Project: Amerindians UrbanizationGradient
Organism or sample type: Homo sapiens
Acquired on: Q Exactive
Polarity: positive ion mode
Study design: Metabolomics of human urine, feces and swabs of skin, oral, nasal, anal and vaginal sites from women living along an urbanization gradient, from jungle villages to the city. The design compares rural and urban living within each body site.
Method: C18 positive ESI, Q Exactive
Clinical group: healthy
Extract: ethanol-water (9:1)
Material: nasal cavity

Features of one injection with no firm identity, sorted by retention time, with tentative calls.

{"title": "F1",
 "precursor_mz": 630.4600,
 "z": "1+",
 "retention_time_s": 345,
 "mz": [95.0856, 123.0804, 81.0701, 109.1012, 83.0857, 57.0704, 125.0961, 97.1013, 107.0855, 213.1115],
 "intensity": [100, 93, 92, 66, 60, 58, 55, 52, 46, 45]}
Low-mass fragments fit 109.1012 C8H13+, 107.0855 C8H11+, 97.1013 C7H13+, 95.0856 C7H11+, 83.0857 C6H11+, 81.0701 C6H9+, 57.0704 C4H9+. Tentative formulas, best first: C34H64NO9+ 0.18.

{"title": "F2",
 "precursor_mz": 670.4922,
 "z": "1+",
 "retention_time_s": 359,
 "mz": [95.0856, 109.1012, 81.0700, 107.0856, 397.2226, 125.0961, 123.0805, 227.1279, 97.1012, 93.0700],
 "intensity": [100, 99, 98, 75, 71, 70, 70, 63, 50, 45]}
Low-mass fragments fit 109.1012 C8H13+, 107.0856 C8H11+, 97.1012 C7H13+, 95.0856 C7H11+, 93.0700 C7H9+, 81.0700 C6H9+. Tentative formulas, best first: C37H68NO9+ 0.10.

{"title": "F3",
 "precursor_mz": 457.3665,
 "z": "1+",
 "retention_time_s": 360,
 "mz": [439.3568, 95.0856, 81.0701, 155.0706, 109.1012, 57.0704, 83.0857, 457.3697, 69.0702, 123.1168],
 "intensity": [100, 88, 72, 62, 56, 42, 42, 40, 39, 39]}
Ion C30H49O3+, likely [M+H]+ of C30H48O3; structure open.
Peak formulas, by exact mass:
- 457.3697: precursor
- 439.3568: C30H47O2+ (H2O lost)
- 155.0706: C8H11O3+
- 123.1168: C9H15+
- 109.1012: C8H13+
- 95.0856: C7H11+
- 83.0857: C6H11+
- 81.0701: C6H9+
- 69.0702: C5H9+
- 57.0704: C4H9+

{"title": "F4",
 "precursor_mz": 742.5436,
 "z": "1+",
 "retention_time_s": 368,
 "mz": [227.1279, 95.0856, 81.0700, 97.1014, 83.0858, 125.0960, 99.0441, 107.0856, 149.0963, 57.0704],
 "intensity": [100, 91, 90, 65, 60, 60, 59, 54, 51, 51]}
Low-mass fragments fit 107.0856 C8H11+, 97.1014 C7H13+, 95.0856 C7H11+, 83.0858 C6H11+, 81.0700 C6H9+, 57.0704 C4H9+. Tentative formulas, best first: C41H76NO10+ 0.22.

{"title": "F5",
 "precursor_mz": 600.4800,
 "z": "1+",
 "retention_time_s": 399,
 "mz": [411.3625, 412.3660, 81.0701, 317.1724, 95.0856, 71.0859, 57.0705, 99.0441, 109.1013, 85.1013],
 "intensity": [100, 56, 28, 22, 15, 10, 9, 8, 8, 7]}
Best ion formula, uncertain: C34H66NO7+. This scan alone may not settle the call.

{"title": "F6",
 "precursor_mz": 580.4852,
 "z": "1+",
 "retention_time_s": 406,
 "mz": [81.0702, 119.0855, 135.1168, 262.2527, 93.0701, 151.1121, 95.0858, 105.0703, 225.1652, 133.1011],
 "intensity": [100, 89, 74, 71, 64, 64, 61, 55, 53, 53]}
Low-mass fragments fit 135.1168 C10H15+, 119.0855 C9H11+, 105.0703 C8H9+, 95.0858 C7H11+, 93.0701 C7H9+, 81.0702 C6H9+. Tentative formulas, best first: C35H67NO3P+ 0.16.

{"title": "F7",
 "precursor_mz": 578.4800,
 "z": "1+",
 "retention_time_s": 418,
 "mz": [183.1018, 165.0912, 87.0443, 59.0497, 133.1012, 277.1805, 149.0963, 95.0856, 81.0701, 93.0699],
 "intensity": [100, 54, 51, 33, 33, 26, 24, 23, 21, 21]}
Low-mass fragments fit 95.0856 C7H11+, 93.0699 C7H9+, 87.0443 C4H7O2+, 81.0701 C6H9+, 59.0497 C3H7O+. Tentative formulas, best first: C35H64NO5+ 0.50.

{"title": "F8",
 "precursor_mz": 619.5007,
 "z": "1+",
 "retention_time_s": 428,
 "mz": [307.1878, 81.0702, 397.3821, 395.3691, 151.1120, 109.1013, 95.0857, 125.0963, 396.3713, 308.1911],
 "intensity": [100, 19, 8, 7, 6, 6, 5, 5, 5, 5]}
Low-mass fragments fit 109.1013 C8H13+, 95.0857 C7H11+, 81.0702 C6H9+.

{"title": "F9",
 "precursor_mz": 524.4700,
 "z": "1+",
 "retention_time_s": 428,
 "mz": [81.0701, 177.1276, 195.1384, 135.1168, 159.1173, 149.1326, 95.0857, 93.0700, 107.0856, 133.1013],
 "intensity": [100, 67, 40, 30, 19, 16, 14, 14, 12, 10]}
Low-mass fragments fit 159.1173 C12H15+, 149.1326 C11H17+, 135.1168 C10H15+, 107.0856 C8H11+, 95.0857 C7H11+, 93.0700 C7H9+, 81.0701 C6H9+. Tentative formulas, best first: C32H62NO4+ 0.40.

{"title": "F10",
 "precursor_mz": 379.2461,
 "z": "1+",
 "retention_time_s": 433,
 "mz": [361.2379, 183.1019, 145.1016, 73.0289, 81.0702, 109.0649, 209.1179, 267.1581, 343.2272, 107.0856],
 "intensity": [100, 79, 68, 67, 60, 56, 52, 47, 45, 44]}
Best ion formula, uncertain: C22H35O5+.
Peak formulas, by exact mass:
- 361.2379: C22H33O4+ (H2O lost)
- 343.2272: C22H31O3+ (2 H2O lost)
- 267.1581: C15H23O4+ (C7H12O lost)
- 209.1179: C12H17O3+ (C10H18O2 lost)
- 183.1019: C10H15O3+ (C12H20O2 lost)
- 145.1016: C11H13+
- 109.0649: C7H9O+
- 107.0856: C8H11+
- 81.0702: C6H9+
- 73.0289: C3H5O2+

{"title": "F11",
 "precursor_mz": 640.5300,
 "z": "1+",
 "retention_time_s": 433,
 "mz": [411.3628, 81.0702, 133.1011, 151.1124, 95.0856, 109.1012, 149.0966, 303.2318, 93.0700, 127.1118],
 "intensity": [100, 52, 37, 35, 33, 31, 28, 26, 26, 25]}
Best ion formula, uncertain: C41H70NO4+.
Peak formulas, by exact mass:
- 411.3628: C29H47O+
- 303.2318: C20H31O2+
- 151.1124: C10H15O+
- 127.1118: C8H15O+
- 109.1012: C8H13+
- 95.0856: C7H11+
- 93.0700: C7H9+
- 81.0702: C6H9+

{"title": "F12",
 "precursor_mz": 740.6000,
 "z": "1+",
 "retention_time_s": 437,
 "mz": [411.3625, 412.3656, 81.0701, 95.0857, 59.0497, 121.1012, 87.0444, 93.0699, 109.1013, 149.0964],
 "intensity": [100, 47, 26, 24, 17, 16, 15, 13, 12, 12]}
Low-mass fragments fit 109.1013 C8H13+, 95.0857 C7H11+, 93.0699 C7H9+, 87.0444 C4H7O2+, 81.0701 C6H9+, 59.0497 C3H7O+.

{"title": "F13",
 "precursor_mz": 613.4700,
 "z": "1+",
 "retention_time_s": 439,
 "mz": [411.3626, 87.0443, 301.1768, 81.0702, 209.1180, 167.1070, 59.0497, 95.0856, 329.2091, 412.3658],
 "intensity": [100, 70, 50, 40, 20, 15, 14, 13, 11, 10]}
Low-mass fragments fit 95.0856 C7H11+, 87.0443 C4H7O2+, 81.0702 C6H9+, 59.0497 C3H7O+.

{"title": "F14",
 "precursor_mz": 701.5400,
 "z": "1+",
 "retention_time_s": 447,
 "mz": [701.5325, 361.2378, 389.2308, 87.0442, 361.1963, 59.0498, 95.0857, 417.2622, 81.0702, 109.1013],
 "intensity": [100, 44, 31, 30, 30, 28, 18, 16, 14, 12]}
Low-mass fragments fit 109.1013 C8H13+, 95.0857 C7H11+, 87.0442 C4H7O2+, 81.0702 C6H9+, 59.0498 C3H7O+.

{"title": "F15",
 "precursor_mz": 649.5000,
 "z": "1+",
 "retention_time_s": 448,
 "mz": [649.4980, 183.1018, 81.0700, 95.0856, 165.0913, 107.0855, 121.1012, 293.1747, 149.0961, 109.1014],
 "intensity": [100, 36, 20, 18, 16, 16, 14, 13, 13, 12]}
Low-mass fragments fit 109.1014 C8H13+, 107.0855 C8H11+, 95.0856 C7H11+, 81.0700 C6H9+. Tentative formulas, best first: C34H69N2O9+ 0.13; C39H69O7+ 0.10.
